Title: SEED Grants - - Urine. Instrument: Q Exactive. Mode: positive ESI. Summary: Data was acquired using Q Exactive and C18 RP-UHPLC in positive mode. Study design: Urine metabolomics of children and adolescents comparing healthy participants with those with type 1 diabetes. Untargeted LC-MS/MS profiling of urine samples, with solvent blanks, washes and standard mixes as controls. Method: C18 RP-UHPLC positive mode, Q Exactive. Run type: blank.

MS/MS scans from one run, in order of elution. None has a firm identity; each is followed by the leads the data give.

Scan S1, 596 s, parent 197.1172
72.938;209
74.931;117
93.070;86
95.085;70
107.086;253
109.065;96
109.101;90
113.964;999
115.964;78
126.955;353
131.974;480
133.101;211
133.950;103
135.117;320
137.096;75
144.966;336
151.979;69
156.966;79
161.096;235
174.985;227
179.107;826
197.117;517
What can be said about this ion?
The ion is C11H17O3+. Some main peaks are unassigned, so the spectrum may be mixed.

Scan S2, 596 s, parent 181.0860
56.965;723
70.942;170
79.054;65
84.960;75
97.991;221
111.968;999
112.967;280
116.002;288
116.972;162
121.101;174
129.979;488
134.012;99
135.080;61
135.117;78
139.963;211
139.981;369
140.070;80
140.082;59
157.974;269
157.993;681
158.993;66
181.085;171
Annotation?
Tentative composition C10H13O3+. The call may need more than this one scan. Some main peaks are unassigned, so the spectrum may be mixed.

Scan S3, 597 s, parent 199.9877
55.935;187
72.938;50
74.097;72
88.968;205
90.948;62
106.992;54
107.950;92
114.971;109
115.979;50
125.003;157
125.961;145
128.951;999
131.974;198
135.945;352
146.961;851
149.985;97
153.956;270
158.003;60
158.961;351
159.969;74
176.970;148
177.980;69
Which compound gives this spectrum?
Likely inorganic or metal-containing ion.

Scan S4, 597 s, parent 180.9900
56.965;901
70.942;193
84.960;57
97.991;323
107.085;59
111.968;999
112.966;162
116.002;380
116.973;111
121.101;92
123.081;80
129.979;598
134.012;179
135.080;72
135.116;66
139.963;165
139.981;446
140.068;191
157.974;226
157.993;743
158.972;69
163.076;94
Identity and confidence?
Formula: undetermined. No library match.

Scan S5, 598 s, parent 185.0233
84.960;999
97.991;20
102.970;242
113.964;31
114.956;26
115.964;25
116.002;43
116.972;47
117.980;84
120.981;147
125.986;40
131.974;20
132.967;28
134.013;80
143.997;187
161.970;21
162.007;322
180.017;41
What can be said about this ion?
Likely calcium adduct ion: CaC5H9N2O3+.

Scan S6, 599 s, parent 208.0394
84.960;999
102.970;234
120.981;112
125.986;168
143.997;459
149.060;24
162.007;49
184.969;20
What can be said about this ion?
Likely calcium adduct ion: CaC7H10N3O2+.

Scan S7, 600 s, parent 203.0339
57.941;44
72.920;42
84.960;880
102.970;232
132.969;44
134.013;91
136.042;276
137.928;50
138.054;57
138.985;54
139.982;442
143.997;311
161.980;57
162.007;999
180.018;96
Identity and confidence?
Likely calcium adduct ion: CaC5H11N2O4+.

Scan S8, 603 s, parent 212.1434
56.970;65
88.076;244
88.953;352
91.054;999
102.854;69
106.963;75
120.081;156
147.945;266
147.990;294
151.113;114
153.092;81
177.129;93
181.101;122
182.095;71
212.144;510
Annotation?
Tentative composition C15H18N+. The call may need more than this one scan.
Peak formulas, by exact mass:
212.144 precursor
181.101 C14H13+ (loss of CH5N)
120.081 C8H10N+ (loss of C7H8)
91.054 C7H7+
Candidates, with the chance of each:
dibemethine, CN(Cc1ccccc1)Cc1ccccc1 as [M+H]+, p=52%
benzyl-dimethyl-phenylazanium, C[N+](C)(Cc1ccccc1)c1ccccc1 as [M]+, p=4%
other, p=44%

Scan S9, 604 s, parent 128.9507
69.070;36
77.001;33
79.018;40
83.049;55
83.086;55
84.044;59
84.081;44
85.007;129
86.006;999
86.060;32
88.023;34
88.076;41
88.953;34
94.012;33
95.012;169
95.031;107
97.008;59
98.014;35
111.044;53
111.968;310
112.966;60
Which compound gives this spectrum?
Formula: undetermined. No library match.

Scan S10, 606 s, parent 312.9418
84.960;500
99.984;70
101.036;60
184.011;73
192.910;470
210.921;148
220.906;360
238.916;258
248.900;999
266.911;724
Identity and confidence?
Likely inorganic or metal-containing ion.

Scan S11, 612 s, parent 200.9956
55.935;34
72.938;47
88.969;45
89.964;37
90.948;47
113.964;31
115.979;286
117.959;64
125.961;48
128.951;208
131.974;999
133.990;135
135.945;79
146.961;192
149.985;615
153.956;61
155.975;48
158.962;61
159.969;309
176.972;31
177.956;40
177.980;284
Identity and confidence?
Likely inorganic or metal-containing ion.

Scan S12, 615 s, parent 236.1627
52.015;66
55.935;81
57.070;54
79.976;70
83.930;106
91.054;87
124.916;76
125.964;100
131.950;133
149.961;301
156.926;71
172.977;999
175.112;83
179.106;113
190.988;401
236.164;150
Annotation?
Formula: undetermined. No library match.

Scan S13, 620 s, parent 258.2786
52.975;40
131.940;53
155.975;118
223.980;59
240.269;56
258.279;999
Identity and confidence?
Tentative composition C16H36NO+.

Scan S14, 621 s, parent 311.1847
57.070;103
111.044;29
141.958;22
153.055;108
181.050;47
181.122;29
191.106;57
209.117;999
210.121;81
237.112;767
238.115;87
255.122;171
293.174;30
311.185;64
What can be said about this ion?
Likely formula C17H26O5 ([M+H]+, ion C17H27O5+).
Peak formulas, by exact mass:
311.185 precursor
255.122 C13H19O5+ (loss of C4H8)
237.112 C13H17O4+ (loss of C4H10O)
209.117 C12H17O3+
191.106 C12H15O2+
181.050 C9H9O4+
153.055 C8H9O3+
57.070 C4H9+

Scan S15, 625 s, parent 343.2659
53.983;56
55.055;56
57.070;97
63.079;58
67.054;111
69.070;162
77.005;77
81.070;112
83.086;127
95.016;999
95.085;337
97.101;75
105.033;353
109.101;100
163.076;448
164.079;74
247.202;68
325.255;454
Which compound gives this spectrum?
Mass differences fit H2O to 325.255. Candidate ion formulas, none certain: C20H39O2S+, score 0.23. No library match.

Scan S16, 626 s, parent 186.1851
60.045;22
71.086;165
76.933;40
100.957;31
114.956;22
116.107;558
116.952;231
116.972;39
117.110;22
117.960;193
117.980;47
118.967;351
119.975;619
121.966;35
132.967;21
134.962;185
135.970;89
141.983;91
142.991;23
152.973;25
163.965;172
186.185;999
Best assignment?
Likely formula C11H23NO ([M+H]+, ion C11H24NO+). Some main peaks are unassigned, so the spectrum may be mixed.

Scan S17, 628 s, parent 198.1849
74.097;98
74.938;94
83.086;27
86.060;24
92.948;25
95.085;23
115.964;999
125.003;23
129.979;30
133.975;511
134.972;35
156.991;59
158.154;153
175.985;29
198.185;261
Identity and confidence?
Tentative composition C12H24NO+. The call may need more than this one scan. Some main peaks are unassigned, so the spectrum may be mixed.

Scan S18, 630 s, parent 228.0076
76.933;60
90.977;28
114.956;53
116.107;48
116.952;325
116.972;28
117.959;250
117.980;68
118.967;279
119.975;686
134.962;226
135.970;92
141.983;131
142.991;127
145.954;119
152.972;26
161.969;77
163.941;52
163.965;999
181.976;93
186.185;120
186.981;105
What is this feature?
Likely inorganic or metal-containing ion.

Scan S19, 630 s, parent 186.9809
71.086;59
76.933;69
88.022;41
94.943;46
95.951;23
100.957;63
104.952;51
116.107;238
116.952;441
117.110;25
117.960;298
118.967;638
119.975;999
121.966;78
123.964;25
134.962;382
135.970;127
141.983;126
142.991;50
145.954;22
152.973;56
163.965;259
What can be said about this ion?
Likely inorganic or metal-containing ion.

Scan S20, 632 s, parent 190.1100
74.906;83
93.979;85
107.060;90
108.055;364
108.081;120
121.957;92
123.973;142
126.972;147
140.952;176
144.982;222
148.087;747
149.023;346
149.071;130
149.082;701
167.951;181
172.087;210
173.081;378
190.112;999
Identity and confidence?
Formula: undetermined. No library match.

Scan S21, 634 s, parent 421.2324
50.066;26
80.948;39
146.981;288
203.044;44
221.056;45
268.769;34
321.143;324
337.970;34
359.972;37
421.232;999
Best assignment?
Likely formula C18H39O7P ([M+Na]+, ion C18H39NaO7P+).

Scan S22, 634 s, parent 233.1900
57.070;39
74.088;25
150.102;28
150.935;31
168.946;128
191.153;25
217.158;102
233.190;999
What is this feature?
Formula: undetermined. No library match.
